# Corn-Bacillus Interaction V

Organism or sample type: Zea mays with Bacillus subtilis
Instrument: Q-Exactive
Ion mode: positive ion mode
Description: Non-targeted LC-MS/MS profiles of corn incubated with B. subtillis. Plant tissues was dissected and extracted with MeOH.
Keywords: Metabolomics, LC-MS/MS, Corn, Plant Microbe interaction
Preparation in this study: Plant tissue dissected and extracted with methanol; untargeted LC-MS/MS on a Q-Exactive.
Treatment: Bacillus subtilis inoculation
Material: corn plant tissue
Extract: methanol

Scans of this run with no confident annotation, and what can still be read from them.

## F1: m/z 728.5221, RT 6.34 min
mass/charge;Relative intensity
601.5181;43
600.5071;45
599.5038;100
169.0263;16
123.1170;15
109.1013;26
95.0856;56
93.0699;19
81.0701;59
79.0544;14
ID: Likely CCCCCC=CCC=CCCCCCCCC(=O)OCC(COP(=O)(O)OC)OC(=O)CCCCCCCC=CCC=CCCCCC or a close isomer (C40H71O8P, [M+NH4]+).
Fragment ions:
- 601.5181 C39H69O4+ (loss of CH6NO4P)
- 599.5038 C39H67O4+ (loss of CH8NO4P)
- 169.0263 C4H10O5P+
- 123.1170 C9H15+
- 109.1013 C8H13+
- 95.0856 C7H11+
- 93.0699 C7H9+
- 81.0701 C6H9+
- 79.0544 C6H7+
Chance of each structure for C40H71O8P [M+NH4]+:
- 71% CCCCCC=CCC=CCCCCCCCC(=O)OCC(COP(=O)(O)OC)OC(=O)CCCCCCCC=CCC=CCCCCC
- 3% CCC=CCC=CCC=CCCCCCCCCCC(=O)OC(COC(=O)CCCCCCCC=CCCCCCC)COP(=O)(O)OC
- 26% other

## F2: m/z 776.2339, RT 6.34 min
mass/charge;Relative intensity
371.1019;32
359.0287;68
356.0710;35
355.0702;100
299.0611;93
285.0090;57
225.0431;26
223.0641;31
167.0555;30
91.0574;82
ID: Reads as siloxane background ion.

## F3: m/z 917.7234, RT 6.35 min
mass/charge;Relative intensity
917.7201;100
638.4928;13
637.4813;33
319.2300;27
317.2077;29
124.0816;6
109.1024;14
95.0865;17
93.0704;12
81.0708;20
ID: Best ion formula, uncertain: C57H98NaO7+.
Fragment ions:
- 917.7201 precursor
- 638.4928 C41H66O5+•
- 317.2077 C18H30NaO3+
- 95.0865 C7H11+
- 93.0704 C7H9+
- 81.0708 C6H9+

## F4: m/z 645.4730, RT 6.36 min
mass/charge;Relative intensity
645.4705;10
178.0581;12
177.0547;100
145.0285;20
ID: Best ion formula, uncertain: C39H65O7+.
Fragment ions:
- 645.4705 precursor
- 177.0547 C10H9O3+
- 145.0285 C9H5O2+

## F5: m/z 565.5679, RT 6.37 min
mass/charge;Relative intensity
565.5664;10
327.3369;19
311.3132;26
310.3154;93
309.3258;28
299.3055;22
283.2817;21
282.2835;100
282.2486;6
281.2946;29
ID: Best ion formula, uncertain: C36H73N2O2+. This scan alone may not settle the call. Some main peaks are unassigned, so the spectrum may be mixed.

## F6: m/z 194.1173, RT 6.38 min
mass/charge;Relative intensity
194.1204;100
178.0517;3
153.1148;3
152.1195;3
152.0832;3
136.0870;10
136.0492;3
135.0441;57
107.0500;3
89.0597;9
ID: Precursor loses C3H9N to 135.0441. Low-mass fragments fit 107.0500 C7H7O+, 89.0597 C4H9O2+. Commonly read as 89.0597 (polyethylene glycol unit), though other structures fit. Ranked ion formulas (unconfirmed): C11H16NO2+ (54% of fragment height). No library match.

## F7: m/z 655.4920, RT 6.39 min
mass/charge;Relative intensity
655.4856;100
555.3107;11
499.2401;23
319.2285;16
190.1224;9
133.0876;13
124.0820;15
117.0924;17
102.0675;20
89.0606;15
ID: Low-mass fragments fit 89.0606 C4H9O2+. Commonly read as 89.0606 (polyethylene glycol unit), though other structures fit. Formula: undetermined. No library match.

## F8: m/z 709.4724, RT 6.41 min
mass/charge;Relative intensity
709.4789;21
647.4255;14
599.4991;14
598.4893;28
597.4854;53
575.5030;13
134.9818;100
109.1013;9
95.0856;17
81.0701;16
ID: Low-mass fragments fit 109.1013 C8H13+, 95.0856 C7H11+, 81.0701 C6H9+. Formula: undetermined. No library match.

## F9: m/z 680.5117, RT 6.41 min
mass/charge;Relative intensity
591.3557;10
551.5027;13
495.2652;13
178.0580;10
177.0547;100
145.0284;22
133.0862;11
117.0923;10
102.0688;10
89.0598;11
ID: Best ion formula, uncertain: C39H70NO8+. This scan alone may not settle the call.
Fragment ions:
- 551.5027 C35H67O4+ (loss of C4H3NO4)
- 177.0547 C10H9O3+
- 145.0284 C9H5O2+

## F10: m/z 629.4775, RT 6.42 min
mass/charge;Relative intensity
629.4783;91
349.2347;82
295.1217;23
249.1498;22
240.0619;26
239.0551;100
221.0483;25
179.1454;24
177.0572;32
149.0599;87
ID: Best ion formula, uncertain: C37H66NaO6+. This scan alone may not settle the call.

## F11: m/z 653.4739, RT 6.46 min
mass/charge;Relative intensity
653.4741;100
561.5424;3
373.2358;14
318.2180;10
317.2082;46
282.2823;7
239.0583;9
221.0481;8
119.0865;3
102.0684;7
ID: Best ion formula, uncertain: C39H66NaO6+.
Fragment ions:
- 653.4741 precursor
- 317.2082 C18H30NaO3+
- 119.0865 C9H11+

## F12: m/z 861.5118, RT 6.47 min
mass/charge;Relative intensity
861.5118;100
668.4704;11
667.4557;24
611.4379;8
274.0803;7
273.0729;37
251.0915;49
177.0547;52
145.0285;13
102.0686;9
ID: Formula: undetermined. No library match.

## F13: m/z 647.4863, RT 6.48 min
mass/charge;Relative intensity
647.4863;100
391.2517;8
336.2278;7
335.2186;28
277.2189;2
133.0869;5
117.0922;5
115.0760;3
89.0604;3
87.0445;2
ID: Best ion formula, uncertain: C37H68NaO7+.
Fragment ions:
- 647.4863 precursor
- 335.2186 C18H32NaO4+
- 115.0760 C6H11O2+
- 87.0445 C4H7O2+

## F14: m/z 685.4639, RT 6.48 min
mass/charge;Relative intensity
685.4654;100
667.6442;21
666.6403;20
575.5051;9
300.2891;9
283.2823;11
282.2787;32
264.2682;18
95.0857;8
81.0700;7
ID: Low-mass fragments fit 95.0857 C7H11+, 81.0700 C6H9+. Formula: undetermined. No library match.

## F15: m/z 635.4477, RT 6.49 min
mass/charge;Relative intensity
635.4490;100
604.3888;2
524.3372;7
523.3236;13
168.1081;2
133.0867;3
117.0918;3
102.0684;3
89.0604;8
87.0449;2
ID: Ion C35H64NaO8+, likely [M+Na]+ of C35H64O8; structure open. This scan alone may not settle the call.
Fragment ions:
- 635.4490 precursor
- 523.3236 C27H48NaO8+ (loss of C8H16)
- 117.0918 C6H13O2+
- 87.0449 C4H7O2+
